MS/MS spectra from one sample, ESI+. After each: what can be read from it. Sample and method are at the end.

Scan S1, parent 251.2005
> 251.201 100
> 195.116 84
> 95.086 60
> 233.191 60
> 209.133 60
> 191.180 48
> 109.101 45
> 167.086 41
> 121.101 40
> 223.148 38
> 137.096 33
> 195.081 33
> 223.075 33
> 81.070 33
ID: C16H27O2+; most likely C16H26O2 as [M+H]+. No structure assigned. Eluted at 1176 s.
Peak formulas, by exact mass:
- 251.201 = C16H27O2+ (precursor)
- 233.191 = C16H25O+
- 191.180 = C14H23+
- 137.096 = C9H13O+
- 121.101 = C9H13+
- 109.101 = C8H13+
- 95.086 = C7H11+
- 81.070 = C6H9+
Candidates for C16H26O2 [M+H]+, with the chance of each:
- Sclareolide, CC1(C)CCCC2(C)C1CCC1(C)OC(=O)CC12 0.35
- CC1CCC2=C(CCCC2(C)C)C1(C)CC(=O)O 0.06
- CC1CCC2C(C)(C)CCCC23OC(=O)CC13C 0.05
- CC1CCC2C(C)(C)CCCC23CC(=O)OC13C 0.05
- CC1CC2C(C)(C)CCCC2(C)C2CC(=O)OC12 0.04
- something else 0.45

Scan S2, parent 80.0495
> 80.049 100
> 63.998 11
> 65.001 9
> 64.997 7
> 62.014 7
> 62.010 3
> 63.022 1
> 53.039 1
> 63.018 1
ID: Tentative composition C5H6N+. Eluted at 1134 s.

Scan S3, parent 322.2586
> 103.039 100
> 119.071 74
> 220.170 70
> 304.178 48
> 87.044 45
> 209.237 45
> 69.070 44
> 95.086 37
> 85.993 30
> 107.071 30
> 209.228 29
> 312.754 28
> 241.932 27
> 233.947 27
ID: The ion is C16H36NO5+. This scan alone may not settle the call. Eluted at 1183 s.
Peak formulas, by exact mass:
- 220.170 = C14H22NO+
- 209.228 = C15H29+
- 119.071 = C5H11O3+
- 107.071 = C4H11O3+
- 103.039 = C4H7O3+
- 95.086 = C7H11+
- 87.044 = C4H7O2+
- 69.070 = C5H9+

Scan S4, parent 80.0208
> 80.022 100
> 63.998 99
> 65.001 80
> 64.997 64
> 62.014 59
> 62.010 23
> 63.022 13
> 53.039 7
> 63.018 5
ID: Losses from the precursor: H2O to 62.010. Eluted at 1137 s.

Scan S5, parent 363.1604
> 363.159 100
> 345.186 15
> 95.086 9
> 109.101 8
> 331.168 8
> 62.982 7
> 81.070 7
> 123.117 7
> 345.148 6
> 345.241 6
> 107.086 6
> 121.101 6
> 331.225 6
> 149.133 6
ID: By mass alone: 149.133 C11H17+, 123.117 C9H15+, 121.101 C9H13+, 109.101 C8H13+, 107.086 C8H11+, 95.086 C7H11+, 81.070 C6H9+. Eluted at 1174 s.

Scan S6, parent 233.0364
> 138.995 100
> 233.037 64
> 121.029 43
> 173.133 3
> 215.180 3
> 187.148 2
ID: Tentative formulas, best first: C13H10ClO2+ 0.79. Under C13H10ClO2+: main product ions: 138.995 C7H4ClO+, 121.029 C7H5O2+. Eluted at 1168 s.

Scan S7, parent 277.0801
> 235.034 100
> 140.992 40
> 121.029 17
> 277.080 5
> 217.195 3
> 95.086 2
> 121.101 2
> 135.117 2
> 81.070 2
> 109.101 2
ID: The ion is C16H16ClO2+. What was isolated is the M+2 isotope of that ion. Eluted at 1168 s.

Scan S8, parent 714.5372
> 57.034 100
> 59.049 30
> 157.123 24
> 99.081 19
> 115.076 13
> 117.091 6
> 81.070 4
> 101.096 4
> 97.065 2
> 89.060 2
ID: Tentative composition C36H76NO12+. Eluted at 1187 s.
Peak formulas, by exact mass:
- 157.123 = C9H17O2+
- 117.091 = C6H13O2+
- 115.076 = C6H11O2+
- 99.081 = C6H11O+
- 81.070 = C6H9+
- 59.049 = C3H7O+
- 57.034 = C3H5O+
Candidates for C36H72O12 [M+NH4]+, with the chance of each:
- C=CCOCC(C)OCC(C)OCC(C)OCC(C)OCC(C)OCC(C)OCC(C)OCC(C)OCC(C)OCC(C)OCC(C)O (in silico) 0.14
- something else 0.86

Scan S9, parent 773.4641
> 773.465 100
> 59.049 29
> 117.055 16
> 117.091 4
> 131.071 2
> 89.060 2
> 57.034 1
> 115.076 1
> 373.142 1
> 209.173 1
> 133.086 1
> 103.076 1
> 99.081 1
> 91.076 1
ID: By mass alone: 131.071 C6H11O3+, 117.091 C6H13O2+, 117.055 C5H9O3+, 89.060 C4H9O2+, 59.049 C3H7O+. Eluted at 1141 s.

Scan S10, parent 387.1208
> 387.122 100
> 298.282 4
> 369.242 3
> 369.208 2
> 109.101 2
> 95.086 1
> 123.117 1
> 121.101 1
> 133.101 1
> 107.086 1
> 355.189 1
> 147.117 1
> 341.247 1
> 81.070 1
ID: By mass alone: 147.117 C11H15+, 133.101 C10H13+, 123.117 C9H15+, 121.101 C9H13+, 109.101 C8H13+, 107.086 C8H11+, 95.086 C7H11+, 81.070 C6H9+. Eluted at 1148 s.

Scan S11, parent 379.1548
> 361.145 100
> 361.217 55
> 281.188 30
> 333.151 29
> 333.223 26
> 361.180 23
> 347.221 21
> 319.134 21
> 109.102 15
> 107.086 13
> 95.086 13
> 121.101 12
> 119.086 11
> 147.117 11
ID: Losses from the precursor: H2O to 361.145, CH2O2 to 333.151, C2H4O2 to 319.134. By mass alone: 147.117 C11H15+, 121.101 C9H13+, 119.086 C9H11+, 109.102 C8H13+, 107.086 C8H11+, 95.086 C7H11+. Eluted at 1149 s.

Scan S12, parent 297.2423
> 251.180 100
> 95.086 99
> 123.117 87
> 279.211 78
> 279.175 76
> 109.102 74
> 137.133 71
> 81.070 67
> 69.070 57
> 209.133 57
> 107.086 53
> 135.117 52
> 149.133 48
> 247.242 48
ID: The ion is C18H33O3+. Eluted at 1202 s.
Peak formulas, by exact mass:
- 149.133 = C11H17+
- 137.133 = C10H17+
- 135.117 = C10H15+
- 123.117 = C9H15+
- 109.102 = C8H13+
- 107.086 = C8H11+
- 95.086 = C7H11+
- 81.070 = C6H9+
- 69.070 = C5H9+
Candidates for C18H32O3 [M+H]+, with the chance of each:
- CC(=O)OCCC1C(C)(O)CCC2C(C)(C)CCCC21C 0.09
- CC(=O)C(O)CC1C(C)(O)CCC2C(C)(C)CCCC21C 0.08
- CC(=O)OCCC1(O)C(C)CCC2C(C)(C)CCCC21C 0.05
- COC(=O)CCC1C(C)(O)CCC2C(C)(C)CCCC21C 0.04
- something else 0.74

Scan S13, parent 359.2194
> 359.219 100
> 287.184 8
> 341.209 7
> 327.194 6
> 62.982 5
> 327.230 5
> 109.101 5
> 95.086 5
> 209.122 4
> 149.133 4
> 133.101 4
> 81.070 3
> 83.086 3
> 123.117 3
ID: Tentative composition C20H32NaO4+. Class: Prenol lipids. Eluted at 1198 s.
Peak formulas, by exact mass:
- 359.219 = C20H32NaO4+ (precursor)
- 341.209 = C20H30NaO3+
- 327.194 = C19H28NaO3+
- 149.133 = C11H17+
- 133.101 = C10H13+
- 123.117 = C9H15+
- 109.101 = C8H13+
- 95.086 = C7H11+
- 83.086 = C6H11+
- 81.070 = C6H9+
Candidates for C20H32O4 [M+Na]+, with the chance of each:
- PGB1, CCCCCC(O)C=CC1=C(CCCCCCC(=O)O)C(=O)CC1 0.22
- CC1=CCC2C(C)(CO)CCCC2(C)C12CCC(C)(CC(=O)O)O2 0.06
- CC1(CC(=O)O)CCC2(O1)C1(C)CCCC(C)(C)C1CC1OC12C 0.04
- something else 0.68

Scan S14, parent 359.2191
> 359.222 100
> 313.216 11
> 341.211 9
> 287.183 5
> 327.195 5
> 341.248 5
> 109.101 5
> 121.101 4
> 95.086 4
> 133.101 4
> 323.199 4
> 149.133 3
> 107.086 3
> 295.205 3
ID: Losses from the precursor: 2 H2O to 323.199. By mass alone: 149.133 C11H17+, 133.101 C10H13+, 121.101 C9H13+, 109.101 C8H13+, 107.086 C8H11+, 95.086 C7H11+. Eluted at 1158 s.

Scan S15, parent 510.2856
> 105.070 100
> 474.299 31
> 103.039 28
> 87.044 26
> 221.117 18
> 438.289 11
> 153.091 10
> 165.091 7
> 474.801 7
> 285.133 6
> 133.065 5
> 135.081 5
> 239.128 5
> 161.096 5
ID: By mass alone: 135.081 C9H11O+, 105.070 C8H9+, 103.039 C4H7O3+, 87.044 C4H7O2+. Eluted at 1190 s.

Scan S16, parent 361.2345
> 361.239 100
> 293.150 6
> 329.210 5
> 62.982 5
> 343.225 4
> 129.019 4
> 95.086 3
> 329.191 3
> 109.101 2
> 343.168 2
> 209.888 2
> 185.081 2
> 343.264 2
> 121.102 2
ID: Losses from the precursor: H2O to 343.225, CH4O to 329.210. By mass alone: 129.019 C5H5O4+, 121.102 C9H13+, 109.101 C8H13+, 95.086 C7H11+. Eluted at 1203 s.

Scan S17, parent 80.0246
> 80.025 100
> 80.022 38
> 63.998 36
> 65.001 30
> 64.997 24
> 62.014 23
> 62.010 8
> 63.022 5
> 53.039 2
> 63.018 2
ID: The ion is C2H7OS+. What was isolated is the M+1 isotope of that ion. Eluted at 1133 s.

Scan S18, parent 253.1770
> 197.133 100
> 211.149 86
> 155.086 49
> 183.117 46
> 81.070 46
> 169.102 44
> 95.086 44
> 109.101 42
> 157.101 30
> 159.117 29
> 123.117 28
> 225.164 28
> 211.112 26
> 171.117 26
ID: Unknown. Eluted at 1188 s.

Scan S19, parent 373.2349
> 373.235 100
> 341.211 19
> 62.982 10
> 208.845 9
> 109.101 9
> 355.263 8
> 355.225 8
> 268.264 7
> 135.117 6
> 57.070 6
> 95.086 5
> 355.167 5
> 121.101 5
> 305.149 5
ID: Tentative composition C21H34NaO4+. Eluted at 1206 s.

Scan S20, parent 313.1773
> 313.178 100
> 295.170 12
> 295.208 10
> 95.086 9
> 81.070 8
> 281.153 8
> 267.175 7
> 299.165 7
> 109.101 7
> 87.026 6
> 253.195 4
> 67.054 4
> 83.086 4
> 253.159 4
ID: The ion is C18H26NaO3+. Another ion of the same compound would help confirm this. Eluted at 1141 s.
Peak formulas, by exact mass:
- 313.178 = C18H26NaO3+ (precursor)
- 253.159 = C18H21O+
- 109.101 = C8H13+
- 95.086 = C7H11+
- 83.086 = C6H11+
- 81.070 = C6H9+
- 67.054 = C5H7+

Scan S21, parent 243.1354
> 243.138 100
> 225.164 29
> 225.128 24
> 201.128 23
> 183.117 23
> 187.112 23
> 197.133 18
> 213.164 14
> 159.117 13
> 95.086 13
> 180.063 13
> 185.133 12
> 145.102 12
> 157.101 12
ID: Tentative composition C16H19O2+. Eluted at 1140 s.
Peak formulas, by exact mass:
- 243.138 = C16H19O2+ (precursor)
- 225.128 = C16H17O+
- 201.128 = C14H17O+
- 197.133 = C15H17+
- 187.112 = C13H15O+
- 185.133 = C14H17+
- 183.117 = C14H15+
- 159.117 = C12H15+
- 157.101 = C12H13+
- 145.102 = C11H13+
- 95.086 = C7H11+

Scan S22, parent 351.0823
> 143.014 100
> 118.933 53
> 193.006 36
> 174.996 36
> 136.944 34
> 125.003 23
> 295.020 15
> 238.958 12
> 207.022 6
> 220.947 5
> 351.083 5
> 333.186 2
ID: C12H25NaO4PS2+; most likely C12H25O4PS2 as [M+Na]+. No structure assigned. Eluted at 1157 s.
Peak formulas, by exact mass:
- 351.083 = C12H25NaO4PS2+ (precursor)
- 295.020 = C8H17NaO4PS2+
- 238.958 = C4H9NaO4PS2+
- 220.947 = C4H7NaO3PS2+
- 207.022 = C5H13NaO3PS+
- 193.006 = C4H11NaO3PS+
- 125.003 = C4H6NaOS+

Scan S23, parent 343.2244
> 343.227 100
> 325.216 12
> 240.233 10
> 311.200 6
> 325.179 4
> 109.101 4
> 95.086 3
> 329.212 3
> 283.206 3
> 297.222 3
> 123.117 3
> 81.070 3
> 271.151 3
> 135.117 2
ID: The ion is C20H32NaO3+. Another ion of the same compound would help confirm this. Eluted at 1177 s.

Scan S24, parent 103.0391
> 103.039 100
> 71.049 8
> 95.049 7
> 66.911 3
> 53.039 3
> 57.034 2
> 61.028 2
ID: C4H7O3+; most likely C4H6O3 as [M+H]+. No structure assigned. Eluted at 1172 s.

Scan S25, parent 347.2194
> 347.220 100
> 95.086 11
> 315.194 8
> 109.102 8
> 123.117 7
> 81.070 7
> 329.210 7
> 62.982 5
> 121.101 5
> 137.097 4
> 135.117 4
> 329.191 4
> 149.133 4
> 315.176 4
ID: Tentative composition C19H32NaO4+. Another ion of the same compound would help confirm this. Eluted at 1190 s.
Peak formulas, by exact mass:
- 347.220 = C19H32NaO4+ (precursor)
- 329.210 = C19H30NaO3+
- 315.194 = C18H28NaO3+
- 149.133 = C11H17+
- 137.097 = C9H13O+
- 135.117 = C10H15+
- 123.117 = C9H15+
- 121.101 = C9H13+
- 109.102 = C8H13+
- 95.086 = C7H11+
- 81.070 = C6H9+

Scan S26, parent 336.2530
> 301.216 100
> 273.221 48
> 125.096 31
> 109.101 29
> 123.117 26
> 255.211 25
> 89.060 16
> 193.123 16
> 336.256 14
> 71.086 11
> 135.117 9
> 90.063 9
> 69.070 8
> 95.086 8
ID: Likely Steviol, C=C1CC23CCC4C(C)(C(=O)O)CCCC4(C)C2CCC1(O)C3 (C20H30O3, [M+NH4]+). Class: Prenol lipids. Eluted at 1192 s.
Peak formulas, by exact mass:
- 336.256 = C20H34NO3+ (precursor)
- 301.216 = C20H29O2+
- 273.221 = C19H29O+ from *C1(C)CCCC2(C)C1CCC13CC(=C)C(O)(CCC12)C3
- 255.211 = C19H27+
- 193.123 = C12H17O2+
- 135.117 = C10H15+
- 125.096 = C8H13O+
- 123.117 = C9H15+
- 109.101 = C8H13+
- 95.086 = C7H11+
- 71.086 = C5H11+
- 69.070 = C5H9+
Candidates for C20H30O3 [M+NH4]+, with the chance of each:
- Steviol, C=C1CC23CCC4C(C)(C(=O)O)CCCC4(C)C2CCC1(O)C3 0.87
- something else 0.13

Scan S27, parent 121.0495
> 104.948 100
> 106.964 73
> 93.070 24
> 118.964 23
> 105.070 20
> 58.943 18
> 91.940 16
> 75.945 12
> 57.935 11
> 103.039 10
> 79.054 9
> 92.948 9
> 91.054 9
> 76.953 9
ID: C4H9O4+; most likely C4H8O4 as [M+H]+. No structure assigned. Some main peaks are unassigned, so the spectrum may be mixed. Eluted at 1172 s.

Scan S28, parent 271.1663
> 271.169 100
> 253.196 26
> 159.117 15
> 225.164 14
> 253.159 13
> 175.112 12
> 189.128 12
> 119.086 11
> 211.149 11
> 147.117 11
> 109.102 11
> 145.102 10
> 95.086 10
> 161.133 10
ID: Tentative composition C16H24NaO2+. Another ion of the same compound would help confirm this. Eluted at 1203 s.
Peak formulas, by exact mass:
- 271.169 = C16H24NaO2+ (precursor)
- 211.149 = C16H19+
- 189.128 = C13H17O+
- 175.112 = C12H15O+
- 161.133 = C12H17+
- 159.117 = C12H15+
- 147.117 = C11H15+
- 145.102 = C11H13+
- 119.086 = C9H11+
- 109.102 = C8H13+
- 95.086 = C7H11+

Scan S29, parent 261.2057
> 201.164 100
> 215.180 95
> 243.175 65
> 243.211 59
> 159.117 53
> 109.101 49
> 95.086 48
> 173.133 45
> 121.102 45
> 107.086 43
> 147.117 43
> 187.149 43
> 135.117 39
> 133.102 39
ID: No annotation. Eluted at 1175 s.

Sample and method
Acquired on: Q Exactive HF
Extract: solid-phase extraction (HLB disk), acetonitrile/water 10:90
Material: river surface water
Setting: river, Luxembourg monitoring
Method: LC-HRMS Q Exactive HF, positive mode
Study: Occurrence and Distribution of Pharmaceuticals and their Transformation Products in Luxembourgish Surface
